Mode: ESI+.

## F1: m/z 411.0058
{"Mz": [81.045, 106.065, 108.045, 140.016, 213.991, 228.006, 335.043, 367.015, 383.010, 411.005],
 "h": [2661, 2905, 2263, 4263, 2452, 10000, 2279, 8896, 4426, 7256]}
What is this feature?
Neutral losses: CO to 383.010. Low-mass fragments fit 108.045 C6H6NO+, 106.065 C7H8N+, 81.045 C4H5N2+. Candidate ion formulas, none certain: C16H12ClN2O7S+ 0.12. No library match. Elutes at 152 s.

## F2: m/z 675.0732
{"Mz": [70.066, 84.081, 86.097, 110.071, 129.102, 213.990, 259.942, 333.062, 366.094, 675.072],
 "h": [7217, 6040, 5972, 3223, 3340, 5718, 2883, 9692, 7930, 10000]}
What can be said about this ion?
Low-mass fragments fit 129.102 C6H13N2O+, 110.071 C5H8N3+, 86.097 C5H12N+, 84.081 C5H10N+, 70.066 C4H8N+. No confident formula. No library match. Elutes at 152 s.

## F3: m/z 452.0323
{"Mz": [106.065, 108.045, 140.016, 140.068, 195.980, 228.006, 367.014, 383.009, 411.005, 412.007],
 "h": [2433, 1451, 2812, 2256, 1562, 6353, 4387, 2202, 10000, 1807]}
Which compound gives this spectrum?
Low-mass fragments fit 108.045 C6H6NO+, 106.065 C7H8N+. No confident formula. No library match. Elutes at 152 s.

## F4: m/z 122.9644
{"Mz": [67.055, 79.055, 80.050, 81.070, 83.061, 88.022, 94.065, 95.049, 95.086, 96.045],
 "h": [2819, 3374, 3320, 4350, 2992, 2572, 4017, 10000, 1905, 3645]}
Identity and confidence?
No confident formula. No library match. Elutes at 153 s.

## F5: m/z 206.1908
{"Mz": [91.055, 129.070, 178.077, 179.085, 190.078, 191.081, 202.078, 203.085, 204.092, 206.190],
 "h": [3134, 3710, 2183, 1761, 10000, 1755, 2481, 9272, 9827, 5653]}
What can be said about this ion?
Low-mass fragments fit 91.055 C7H7+. No confident formula. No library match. Elutes at 155 s.

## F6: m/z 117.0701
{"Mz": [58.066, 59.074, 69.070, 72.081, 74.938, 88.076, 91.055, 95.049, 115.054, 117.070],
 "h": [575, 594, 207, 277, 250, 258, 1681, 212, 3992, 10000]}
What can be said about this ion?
Ion formula C9H9+; adduct and structure open. Elutes at 155 s.

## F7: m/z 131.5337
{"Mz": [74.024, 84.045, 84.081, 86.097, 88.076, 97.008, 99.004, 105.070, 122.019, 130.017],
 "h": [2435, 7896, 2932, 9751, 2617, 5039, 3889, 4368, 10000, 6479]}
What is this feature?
No confident formula. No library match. Elutes at 156 s.

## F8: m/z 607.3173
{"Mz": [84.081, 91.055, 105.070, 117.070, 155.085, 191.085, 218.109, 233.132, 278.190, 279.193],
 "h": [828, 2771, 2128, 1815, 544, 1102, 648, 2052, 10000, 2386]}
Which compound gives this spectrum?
Low-mass fragments fit 155.085 C12H11+, 117.070 C9H9+, 105.070 C8H9+, 91.055 C7H7+, 84.081 C5H10N+. No confident formula. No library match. Elutes at 157 s.

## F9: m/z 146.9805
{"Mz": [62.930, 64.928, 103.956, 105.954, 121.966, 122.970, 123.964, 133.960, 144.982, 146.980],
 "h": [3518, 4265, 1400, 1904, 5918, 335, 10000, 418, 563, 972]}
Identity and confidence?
Likely inorganic or metal-containing ion. Elutes at 157 s.

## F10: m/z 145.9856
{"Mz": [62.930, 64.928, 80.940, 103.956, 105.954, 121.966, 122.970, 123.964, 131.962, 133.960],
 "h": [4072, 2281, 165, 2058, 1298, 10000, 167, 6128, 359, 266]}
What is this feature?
Likely inorganic or metal-containing ion. Elutes at 157 s.

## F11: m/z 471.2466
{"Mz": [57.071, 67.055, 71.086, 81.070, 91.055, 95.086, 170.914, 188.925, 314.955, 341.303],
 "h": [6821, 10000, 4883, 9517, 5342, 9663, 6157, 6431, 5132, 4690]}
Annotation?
Low-mass fragments fit 95.086 C7H11+, 91.055 C7H7+, 81.070 C6H9+, 71.086 C5H11+, 67.055 C5H7+. Candidate ion formulas, none certain: C30H35N2OS+ 0.09. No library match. Elutes at 158 s.

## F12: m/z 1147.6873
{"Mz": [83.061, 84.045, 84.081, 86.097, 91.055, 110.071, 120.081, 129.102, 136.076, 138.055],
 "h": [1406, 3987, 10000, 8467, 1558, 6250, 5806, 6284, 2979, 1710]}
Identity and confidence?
Low-mass fragments fit 138.055 C7H8NO2+, 136.076 C8H10NO+, 129.102 C6H13N2O+, 120.081 C8H10N+, 110.071 C5H8N3+, 91.055 C7H7+, 86.097 C5H12N+, 84.081 C5H10N+, 84.045 C4H6NO+, 83.061 C4H7N2+. No confident formula. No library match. Elutes at 160 s.

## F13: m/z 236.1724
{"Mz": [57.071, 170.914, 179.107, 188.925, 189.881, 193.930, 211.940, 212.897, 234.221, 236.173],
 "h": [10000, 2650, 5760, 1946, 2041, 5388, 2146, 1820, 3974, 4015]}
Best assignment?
Best ion formula, uncertain: C15H23O2+. The selected precursor is its M+1 isotope peak. Elutes at 161 s.

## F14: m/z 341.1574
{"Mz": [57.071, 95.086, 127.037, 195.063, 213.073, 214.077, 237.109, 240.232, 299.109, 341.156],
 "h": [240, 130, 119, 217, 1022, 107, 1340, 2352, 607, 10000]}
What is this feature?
Ion C15H26NaO7+, likely [M+Na]+ of C15H26O7; structure open. Elutes at 162 s.

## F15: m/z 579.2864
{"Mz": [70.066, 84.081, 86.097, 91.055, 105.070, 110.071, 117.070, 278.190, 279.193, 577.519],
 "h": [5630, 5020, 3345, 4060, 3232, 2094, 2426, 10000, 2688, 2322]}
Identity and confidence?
Low-mass fragments fit 117.070 C9H9+, 110.071 C5H8N3+, 105.070 C8H9+, 91.055 C7H7+, 86.097 C5H12N+, 84.081 C5H10N+, 70.066 C4H8N+. No confident formula. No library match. Elutes at 162 s.

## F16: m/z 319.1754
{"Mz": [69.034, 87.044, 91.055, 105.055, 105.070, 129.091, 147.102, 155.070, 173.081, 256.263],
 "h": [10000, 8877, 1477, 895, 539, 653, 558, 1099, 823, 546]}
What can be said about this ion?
Ion C15H27O7+, likely [M+H]+ of C15H26O7; structure open. Elutes at 162 s.
Candidates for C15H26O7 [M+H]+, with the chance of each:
- CC(O)CC(=O)OC(C)CC(=O)OC(C)CC(=O)OC(C)C (in silico): 18%
- not listed: 82%
Peak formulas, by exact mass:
- 69.034 = C4H5O+
- 87.044 = C4H7O2+
- 91.055 = C7H7+
- 105.055 = C4H9O3+
- 105.070 = C8H9+
- 129.091 = C7H13O2+ (loss of C8H14O5)
- 147.102 = C7H15O3+ (loss of C8H12O4)
- 155.070 = C8H11O3+ (loss of C7H16O4)
- 173.081 = C8H13O4+ (loss of C7H14O3)

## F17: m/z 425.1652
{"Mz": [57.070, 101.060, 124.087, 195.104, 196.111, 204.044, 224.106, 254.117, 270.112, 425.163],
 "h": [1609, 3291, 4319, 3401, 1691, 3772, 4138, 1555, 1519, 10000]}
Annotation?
Neutral losses: C12H20O10 to 101.060. Low-mass fragments fit 124.087 C6H10N3+, 101.060 C5H9O2+, 57.070 C4H9+. Candidate ion formulas, none certain: C22H25N4O3S+ 0.09. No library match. Elutes at 163 s.

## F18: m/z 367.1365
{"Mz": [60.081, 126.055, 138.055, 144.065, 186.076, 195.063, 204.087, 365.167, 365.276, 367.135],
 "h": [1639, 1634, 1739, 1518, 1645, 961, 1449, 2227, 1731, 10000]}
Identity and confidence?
Low-mass fragments fit 144.065 C6H10NO3+, 138.055 C7H8NO2+. No confident formula. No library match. Elutes at 164 s.

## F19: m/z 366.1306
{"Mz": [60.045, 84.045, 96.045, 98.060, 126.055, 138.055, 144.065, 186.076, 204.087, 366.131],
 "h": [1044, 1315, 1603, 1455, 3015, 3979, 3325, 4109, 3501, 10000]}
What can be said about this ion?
Low-mass fragments fit 144.065 C6H10NO3+, 138.055 C7H8NO2+, 126.055 C6H8NO2+, 98.060 C5H8NO+, 96.045 C5H6NO+, 84.045 C4H6NO+. Candidate ion formulas, none certain: C16H20N3O7+ 0.12. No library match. Elutes at 165 s.

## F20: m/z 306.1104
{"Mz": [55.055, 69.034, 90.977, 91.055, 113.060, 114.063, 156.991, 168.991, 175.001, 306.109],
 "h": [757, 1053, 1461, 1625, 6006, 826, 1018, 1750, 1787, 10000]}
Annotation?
Low-mass fragments fit 113.060 C6H9O2+, 91.055 C7H7+, 69.034 C4H5O+, 55.055 C4H7+. Candidate ion formulas, none certain: C12H21NO6P+ 0.38; C13H21ClNO5+ 0.08. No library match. Elutes at 166 s.

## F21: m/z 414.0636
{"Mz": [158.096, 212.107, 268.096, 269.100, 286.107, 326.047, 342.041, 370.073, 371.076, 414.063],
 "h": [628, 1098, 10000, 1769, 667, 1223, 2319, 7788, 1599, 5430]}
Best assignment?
Neutral losses: CO2 to 370.073. Low-mass fragments fit 158.096 C11H12N+. No confident formula. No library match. Elutes at 169 s.

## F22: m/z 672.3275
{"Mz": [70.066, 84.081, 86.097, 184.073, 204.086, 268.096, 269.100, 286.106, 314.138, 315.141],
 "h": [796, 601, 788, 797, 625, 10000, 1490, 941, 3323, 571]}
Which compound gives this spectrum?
Low-mass fragments fit 86.097 C5H12N+, 84.081 C5H10N+, 70.066 C4H8N+. No confident formula. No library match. Elutes at 171 s.

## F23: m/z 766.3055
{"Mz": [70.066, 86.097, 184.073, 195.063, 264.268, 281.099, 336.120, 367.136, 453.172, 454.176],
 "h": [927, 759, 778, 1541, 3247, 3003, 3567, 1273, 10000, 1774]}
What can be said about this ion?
Low-mass fragments fit 86.097 C5H12N+, 70.066 C4H8N+. No confident formula. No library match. Elutes at 172 s.

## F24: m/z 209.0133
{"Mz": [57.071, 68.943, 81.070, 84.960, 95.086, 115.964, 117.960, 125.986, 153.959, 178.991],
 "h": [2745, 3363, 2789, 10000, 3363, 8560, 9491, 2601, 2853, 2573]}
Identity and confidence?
Best ion formula, uncertain: C8H11Cl2O2+. Elutes at 173 s.

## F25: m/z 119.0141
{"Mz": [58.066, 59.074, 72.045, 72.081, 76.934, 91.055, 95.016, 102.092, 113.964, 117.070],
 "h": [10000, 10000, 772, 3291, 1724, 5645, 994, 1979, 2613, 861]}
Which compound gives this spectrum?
Low-mass fragments fit 72.045 C3H6NO+. No confident formula. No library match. Elutes at 174 s.

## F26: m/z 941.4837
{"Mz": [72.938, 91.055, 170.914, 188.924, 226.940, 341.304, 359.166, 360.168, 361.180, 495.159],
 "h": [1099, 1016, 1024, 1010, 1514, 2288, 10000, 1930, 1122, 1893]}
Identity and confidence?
Low-mass fragments fit 91.055 C7H7+. No confident formula. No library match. Elutes at 176 s.

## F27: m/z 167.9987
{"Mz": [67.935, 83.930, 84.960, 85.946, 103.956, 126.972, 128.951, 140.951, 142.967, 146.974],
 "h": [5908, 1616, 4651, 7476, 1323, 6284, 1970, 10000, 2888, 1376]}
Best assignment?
Likely inorganic or metal-containing ion. Elutes at 177 s.

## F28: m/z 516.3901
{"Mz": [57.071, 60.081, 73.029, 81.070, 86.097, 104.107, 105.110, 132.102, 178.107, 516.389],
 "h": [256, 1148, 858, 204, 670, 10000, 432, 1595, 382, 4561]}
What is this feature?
Tentatively LDGCC 18:1, CCCCCCCCC=CCCCCCCCC(=O)OCC(O)COC(OCC[N+](C)(C)C)C(=O)[O-] or a related isomer (C28H53NO7, [M+H]+). Elutes at 179 s.
Candidates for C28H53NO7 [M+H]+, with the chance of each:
- LDGCC 18:1, CCCCCCCCC=CCCCCCCCC(=O)OCC(O)COC(OCC[N+](C)(C)C)C(=O)[O-]: 61%
- not listed: 39%
Peak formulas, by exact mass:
- 60.081 = C3H10N+
- 73.029 = C3H5O2+
- 86.097 = C5H12N+
- 104.107 = C5H14NO+
- 132.102 = C6H14NO2+
- 516.389 = C28H54NO7+ (precursor)

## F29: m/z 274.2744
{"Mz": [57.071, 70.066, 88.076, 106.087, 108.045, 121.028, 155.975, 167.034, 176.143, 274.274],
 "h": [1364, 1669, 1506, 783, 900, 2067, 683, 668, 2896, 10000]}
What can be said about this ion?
Ion formula C16H36NO2+; adduct and structure open. Elutes at 180 s.

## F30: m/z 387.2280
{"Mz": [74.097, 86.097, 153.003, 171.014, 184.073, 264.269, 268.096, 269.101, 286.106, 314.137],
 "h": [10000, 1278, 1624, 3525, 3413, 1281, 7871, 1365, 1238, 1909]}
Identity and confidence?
Low-mass fragments fit 86.097 C5H12N+, 74.097 C4H12N+. No confident formula. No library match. Elutes at 181 s.

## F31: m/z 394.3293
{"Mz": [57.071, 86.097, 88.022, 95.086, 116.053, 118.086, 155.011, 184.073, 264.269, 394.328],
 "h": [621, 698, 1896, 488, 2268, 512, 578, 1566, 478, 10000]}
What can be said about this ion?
Low-mass fragments fit 118.086 C5H12NO2+, 95.086 C7H11+, 86.097 C5H12N+. No confident formula. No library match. Elutes at 181 s.

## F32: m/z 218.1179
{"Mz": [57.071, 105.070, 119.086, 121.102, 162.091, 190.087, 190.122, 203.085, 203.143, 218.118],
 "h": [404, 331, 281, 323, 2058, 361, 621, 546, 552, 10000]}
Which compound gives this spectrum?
Ion C13H16NO2+, likely [M+H]+ of C13H15NO2; structure open. A better scan would help confirm this. Elutes at 182 s.
Candidates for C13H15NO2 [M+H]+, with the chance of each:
- O=Cc1cc2c3c(c1O)CCCN3CCC2: 37%
- O=CC1CCN2CCCc3c(O)ccc1c32: 4%
- not listed: 59%
Peak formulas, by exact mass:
- 57.071 = C4H9+ (loss of C9H7NO2)
- 105.070 = C8H9+ (loss of C5H7NO2)
- 119.086 = C9H11+ (loss of C4H5NO2)
- 121.102 = C9H13+ (loss of C4H3NO2)
- 162.091 = C10H12NO+ (loss of C3H4O)
- 190.087 = C11H12NO2+ (loss of C2H4)
- 190.122 = C12H16NO+ (loss of CO)
- 218.118 = C13H16NO2+ (precursor)

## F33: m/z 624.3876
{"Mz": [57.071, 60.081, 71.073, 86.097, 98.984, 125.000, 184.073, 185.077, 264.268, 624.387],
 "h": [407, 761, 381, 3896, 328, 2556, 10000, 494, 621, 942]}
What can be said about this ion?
A weak lead: PC 22:1;O2, C30H58NO10P, [M+H]+. Elutes at 184 s.
Peak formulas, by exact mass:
- 57.071 = C4H9+
- 60.081 = C3H10N+
- 86.097 = C5H12N+
- 125.000 = C2H6O4P+
- 184.073 = C5H15NO4P+
- 624.387 = C30H59NO10P+ (precursor)

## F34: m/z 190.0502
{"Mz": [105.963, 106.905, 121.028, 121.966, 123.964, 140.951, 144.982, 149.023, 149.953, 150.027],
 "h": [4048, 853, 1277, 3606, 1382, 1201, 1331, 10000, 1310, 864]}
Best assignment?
Best ion formula, uncertain: C10H8NO3+. This ion alone may not settle the call. Some main peaks are unassigned, so the spectrum may be mixed. Elutes at 185 s.

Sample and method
Mass spectrometer: Q Exactive Plus
Method: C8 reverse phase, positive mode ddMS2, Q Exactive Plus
Run type: standard
Project: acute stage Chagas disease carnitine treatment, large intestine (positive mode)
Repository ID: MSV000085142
